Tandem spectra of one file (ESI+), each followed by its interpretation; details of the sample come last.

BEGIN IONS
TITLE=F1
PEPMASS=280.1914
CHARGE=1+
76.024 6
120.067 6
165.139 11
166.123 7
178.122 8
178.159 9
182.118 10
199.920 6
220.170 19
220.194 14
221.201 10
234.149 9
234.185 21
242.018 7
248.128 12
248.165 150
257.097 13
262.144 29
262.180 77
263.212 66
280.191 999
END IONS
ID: C16H26NO3+; most likely C16H25NO3 as [M+H]+. No structure assigned. RT 7.8 min.

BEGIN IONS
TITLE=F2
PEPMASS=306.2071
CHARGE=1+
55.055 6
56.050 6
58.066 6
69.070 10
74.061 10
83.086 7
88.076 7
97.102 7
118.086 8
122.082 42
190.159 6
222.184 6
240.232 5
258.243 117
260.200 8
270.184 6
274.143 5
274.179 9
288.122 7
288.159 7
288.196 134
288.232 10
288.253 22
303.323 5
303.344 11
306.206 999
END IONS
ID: Assigned ions: 288.196 C18H26NO2+, 122.082 C4H12NO3+. C18H28NO3+; most likely C18H27NO3 as [M+H]+. No structure assigned. RT 7.8 min.

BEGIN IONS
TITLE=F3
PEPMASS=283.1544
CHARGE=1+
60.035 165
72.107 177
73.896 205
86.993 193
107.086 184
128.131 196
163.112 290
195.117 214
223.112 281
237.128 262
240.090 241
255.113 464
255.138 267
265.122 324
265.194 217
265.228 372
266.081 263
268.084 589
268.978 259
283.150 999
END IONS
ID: Ion formula C15H23O5+; adduct and structure open. This scan alone may not settle the call. RT 7.9 min.

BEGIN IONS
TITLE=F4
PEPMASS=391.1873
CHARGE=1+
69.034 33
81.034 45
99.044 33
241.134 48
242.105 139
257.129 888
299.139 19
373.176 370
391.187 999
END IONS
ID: C20H27N2O6+; most likely C20H26N2O6 as [M+H]+. No structure assigned. RT 7.9 min.

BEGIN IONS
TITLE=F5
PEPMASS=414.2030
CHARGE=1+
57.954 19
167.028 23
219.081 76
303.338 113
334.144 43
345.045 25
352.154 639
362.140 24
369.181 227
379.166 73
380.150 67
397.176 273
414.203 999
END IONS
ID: Tentative composition C22H28N3O5+. RT 7.9 min.

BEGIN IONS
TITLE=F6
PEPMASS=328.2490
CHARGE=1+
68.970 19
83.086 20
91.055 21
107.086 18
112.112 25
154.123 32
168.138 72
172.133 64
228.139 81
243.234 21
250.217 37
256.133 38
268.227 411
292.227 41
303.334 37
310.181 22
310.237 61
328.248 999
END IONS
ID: Tentative composition C18H34NO4+. RT 8.0 min.

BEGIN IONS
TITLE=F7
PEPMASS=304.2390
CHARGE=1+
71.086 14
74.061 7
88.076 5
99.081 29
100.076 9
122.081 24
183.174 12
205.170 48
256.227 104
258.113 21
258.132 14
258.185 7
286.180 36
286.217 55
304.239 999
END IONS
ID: Tentative composition C18H30N3O+. Another ion of the same compound would help confirm this. RT 8.0 min.

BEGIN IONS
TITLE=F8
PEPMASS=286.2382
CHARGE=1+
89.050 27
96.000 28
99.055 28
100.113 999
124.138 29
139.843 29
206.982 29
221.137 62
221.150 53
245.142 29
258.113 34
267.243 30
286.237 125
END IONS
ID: C16H32NO3+; most likely C16H31NO3 as [M+H]+. No structure assigned. RT 8.1 min.

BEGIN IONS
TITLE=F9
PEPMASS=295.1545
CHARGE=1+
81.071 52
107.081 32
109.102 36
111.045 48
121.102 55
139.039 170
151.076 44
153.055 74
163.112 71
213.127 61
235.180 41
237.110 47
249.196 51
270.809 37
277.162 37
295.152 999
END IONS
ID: Losses from the precursor: C5H8O4 to 163.112. Fragments with one fitting formula: 121.102 C9H13+, 111.045 C6H7O2+, 109.102 C8H13+, 81.071 C6H9+. RT 8.1 min.

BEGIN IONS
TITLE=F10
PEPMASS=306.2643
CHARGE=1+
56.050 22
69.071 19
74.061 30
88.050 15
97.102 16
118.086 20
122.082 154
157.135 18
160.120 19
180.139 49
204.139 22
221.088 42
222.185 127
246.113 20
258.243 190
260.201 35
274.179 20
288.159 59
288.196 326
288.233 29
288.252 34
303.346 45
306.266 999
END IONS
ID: Peaks explained: 258.243 C15H32NO2+, 222.185 C14H24NO+, 122.082 C4H12NO3+. Tentative composition C16H36NO4+. RT 8.1 min.

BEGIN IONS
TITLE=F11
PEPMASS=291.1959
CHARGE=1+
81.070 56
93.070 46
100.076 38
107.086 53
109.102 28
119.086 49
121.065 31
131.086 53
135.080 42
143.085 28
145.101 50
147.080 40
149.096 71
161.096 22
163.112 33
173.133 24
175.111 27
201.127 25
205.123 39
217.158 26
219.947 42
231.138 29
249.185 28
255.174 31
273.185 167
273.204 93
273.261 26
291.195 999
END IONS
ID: Ion formula C18H27O3+; adduct and structure open. RT 8.2 min.

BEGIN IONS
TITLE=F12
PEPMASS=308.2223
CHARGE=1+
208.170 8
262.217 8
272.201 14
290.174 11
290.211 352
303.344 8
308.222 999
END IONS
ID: Tentatively O=C(O)CC1(CN2CC3(CCCCC3)CC2=O)CCCCC1 (C18H29NO3, [M+H]+). RT 8.2 min.
Chance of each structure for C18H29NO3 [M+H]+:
  O=C(O)CC1(CN2CC3(CCCCC3)CC2=O)CCCCC1 63%
  12-(4-hydroxyanilino)dodecanoic acid, O=C(O)CCCCCCCCCCCNc1ccc(O)cc1 5%
  none of these 32%

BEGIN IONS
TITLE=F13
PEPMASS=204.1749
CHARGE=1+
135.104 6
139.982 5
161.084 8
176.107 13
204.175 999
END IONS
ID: Tentative composition C14H22N+. RT 8.2 min.

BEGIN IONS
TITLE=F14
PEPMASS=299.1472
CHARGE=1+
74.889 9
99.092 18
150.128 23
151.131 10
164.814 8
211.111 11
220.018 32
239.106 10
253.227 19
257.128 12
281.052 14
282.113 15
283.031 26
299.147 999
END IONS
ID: Fragments with one fitting formula: 150.128 C10H16N+, 99.092 C5H11N2+. RT 8.2 min.

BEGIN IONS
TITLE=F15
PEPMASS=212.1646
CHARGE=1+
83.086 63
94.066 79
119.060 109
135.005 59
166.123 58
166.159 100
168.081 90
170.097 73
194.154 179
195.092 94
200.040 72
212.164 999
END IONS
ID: Assigned ions: 194.154 C12H20NO+, 166.159 C11H20N+, 166.123 C10H16NO+, 94.066 C6H8N+, 83.086 C6H11+. Ion formula C12H22NO2+; adduct and structure open. RT 8.3 min.

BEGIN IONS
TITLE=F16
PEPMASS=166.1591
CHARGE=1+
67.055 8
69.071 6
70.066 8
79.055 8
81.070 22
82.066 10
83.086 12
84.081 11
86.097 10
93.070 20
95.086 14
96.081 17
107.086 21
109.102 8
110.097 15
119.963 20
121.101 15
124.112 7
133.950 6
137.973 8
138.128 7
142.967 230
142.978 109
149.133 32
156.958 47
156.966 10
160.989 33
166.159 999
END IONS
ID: Tentative composition C11H20N+. RT 8.3 min.

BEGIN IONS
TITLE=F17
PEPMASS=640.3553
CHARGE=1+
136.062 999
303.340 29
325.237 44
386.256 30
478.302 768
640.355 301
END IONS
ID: Tentative composition C30H50N5O10+. RT 8.4 min.

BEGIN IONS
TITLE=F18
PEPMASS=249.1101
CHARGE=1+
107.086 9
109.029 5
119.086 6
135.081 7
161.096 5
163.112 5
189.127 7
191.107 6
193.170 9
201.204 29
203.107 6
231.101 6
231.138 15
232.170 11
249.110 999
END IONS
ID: Losses from the precursor: H2O to 231.101. Fragments with one fitting formula: 135.081 C9H11O+, 119.086 C9H11+, 109.029 C6H5O2+, 107.086 C8H11+. RT 8.4 min.

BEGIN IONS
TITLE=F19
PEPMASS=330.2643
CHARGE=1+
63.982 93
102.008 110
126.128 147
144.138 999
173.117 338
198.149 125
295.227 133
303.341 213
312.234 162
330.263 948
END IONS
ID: Tentative composition C18H36NO4+. RT 8.4 min.

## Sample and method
Listed for the study as a whole: Synechococcus, environmental samples
Instrument: Orbitrap QExactive HF
Preparation in this study: Solid-phase extracted DOM and algal extracts, reversed-phase LC, Orbitrap Q Exactive HF, positive mode MS2.
Material: algal extract
Title: DOM Interlab-LCMS 2021 - lab15
